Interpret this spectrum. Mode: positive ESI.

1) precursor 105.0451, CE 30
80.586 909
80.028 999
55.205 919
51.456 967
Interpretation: Tentative composition C6H5N2+. Possibly formed in the source. Some main peaks are unassigned, so the spectrum may be mixed. Eluted at 13.1 min.

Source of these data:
Instrument: Thermo Q Exactive Plus Orbitrap
Study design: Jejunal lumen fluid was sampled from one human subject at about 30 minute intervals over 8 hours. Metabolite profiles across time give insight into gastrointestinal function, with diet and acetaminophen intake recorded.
Run type: pooled QC
Method: HILIC, positive mode
Sample: material: Jejunum
Title: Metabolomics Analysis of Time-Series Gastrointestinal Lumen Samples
